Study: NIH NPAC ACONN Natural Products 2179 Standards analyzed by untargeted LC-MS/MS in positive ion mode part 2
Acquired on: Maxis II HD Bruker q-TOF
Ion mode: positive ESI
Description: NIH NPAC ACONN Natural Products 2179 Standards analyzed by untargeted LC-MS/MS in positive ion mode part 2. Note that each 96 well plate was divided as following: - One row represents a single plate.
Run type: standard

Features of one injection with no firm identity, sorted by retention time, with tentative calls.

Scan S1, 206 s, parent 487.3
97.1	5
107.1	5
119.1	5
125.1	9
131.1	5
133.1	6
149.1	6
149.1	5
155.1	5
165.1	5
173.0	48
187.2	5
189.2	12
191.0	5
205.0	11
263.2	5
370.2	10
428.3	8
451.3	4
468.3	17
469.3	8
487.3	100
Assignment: Ion formula probably C26H40NaO7+. This scan alone may not settle the call. (p = 0.54)

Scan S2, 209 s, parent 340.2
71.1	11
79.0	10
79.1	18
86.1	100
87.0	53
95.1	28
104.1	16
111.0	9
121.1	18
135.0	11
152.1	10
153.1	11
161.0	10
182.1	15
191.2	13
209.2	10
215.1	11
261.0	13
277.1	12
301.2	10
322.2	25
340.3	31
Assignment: Ion formula probably C19H34NO4+. (p = 0.80)

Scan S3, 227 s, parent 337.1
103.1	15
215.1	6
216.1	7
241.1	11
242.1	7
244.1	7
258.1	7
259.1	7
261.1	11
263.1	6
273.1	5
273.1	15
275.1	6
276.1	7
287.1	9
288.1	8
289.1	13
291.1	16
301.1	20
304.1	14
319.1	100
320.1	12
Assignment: Ion formula probably C21H21O4+. (p = 0.55)

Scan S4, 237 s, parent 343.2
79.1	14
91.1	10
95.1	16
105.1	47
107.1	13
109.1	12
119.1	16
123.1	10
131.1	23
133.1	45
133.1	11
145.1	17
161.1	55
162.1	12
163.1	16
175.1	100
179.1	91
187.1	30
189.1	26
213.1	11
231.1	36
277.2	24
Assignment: Ion formula C21H27O4+; adduct and structure open. (p = 0.97).
Structure candidates for C21H28O5 [M+H-H2O]+, most likely first: CC=CC=CC(=O)OC1C=C2COC(=O)C2(O)C2(C)CCCC(C)(C)C12: 0.30; other: 0.70

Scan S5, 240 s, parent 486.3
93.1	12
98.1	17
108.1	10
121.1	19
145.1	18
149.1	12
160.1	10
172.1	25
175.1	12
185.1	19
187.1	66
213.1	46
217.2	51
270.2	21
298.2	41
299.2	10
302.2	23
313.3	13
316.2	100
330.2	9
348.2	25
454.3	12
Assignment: Ion formula probably C28H40NO6+. (p = 0.88).
Structure candidates for C28H39NO6 [M+H]+, most likely first: CC=CC=CC=CC(=O)OC1C(OC)C2=C(C(=O)N(CCCC(=O)O)C2)C2(C)CCCC(C)(C)C12: 0.16; CC=CC=CC=CC(=O)OC1C(OC)C2=C(C(=O)N(C(CC)C(=O)O)C2)C2(C)CCCC(C)(C)C12 (in silico): 0.04; other: 0.80

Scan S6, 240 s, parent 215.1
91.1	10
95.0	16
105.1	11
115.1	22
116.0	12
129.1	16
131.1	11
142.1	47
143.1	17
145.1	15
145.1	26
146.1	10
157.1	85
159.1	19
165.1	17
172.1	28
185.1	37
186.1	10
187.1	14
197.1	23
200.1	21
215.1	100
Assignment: Ion formula C15H19O+; adduct and structure open.

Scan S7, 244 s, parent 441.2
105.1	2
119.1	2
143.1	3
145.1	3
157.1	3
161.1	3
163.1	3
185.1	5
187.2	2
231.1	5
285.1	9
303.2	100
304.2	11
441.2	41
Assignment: Likely formula C24H34O6 ([M+Na]+, ion C24H34NaO6+). (p = 0.76).
Structure candidates for C24H34O6 [M+Na]+, most likely first: CC=CC=CC=CC(=O)OC1C=C(CO)C(O)(C(=O)OC)C2(C)CCCC(C)(C)C12: 0.19; other: 0.81

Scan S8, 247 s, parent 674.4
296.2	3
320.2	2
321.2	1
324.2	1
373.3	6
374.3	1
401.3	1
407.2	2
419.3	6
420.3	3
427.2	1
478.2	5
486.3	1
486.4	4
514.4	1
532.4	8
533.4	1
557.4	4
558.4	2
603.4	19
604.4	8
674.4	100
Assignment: Ion formula probably C34H61N5NaO7+. Class: Peptidomimetics. (p = 0.73).
Structure candidates for C34H61N5O7 [M+Na]+, most likely first: emericellamide B, CCCCCCC(C)CC(C)C1OC(=O)C(C)NC(=O)C(C)NC(=O)C(CC(C)C)NC(=O)C(C(C)C)NC(=O)CNC(=O)C1C: 0.42; other: 0.58

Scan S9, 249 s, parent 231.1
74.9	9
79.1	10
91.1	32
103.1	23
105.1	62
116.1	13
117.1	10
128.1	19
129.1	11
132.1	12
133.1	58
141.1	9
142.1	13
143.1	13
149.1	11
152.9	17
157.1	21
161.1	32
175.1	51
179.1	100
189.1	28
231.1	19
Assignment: Ion formula C15H19O2+; adduct and structure open. (p = 0.99)

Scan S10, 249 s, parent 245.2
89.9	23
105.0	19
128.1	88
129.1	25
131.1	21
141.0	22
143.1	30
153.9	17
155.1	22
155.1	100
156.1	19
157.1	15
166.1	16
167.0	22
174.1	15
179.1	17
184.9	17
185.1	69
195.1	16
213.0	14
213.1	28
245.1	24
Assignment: Ion formula probably C16H21O2+.

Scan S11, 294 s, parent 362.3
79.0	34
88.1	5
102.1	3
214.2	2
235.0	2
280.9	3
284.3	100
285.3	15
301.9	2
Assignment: Ion formula probably C23H40NO2+. This scan alone may not settle the call.
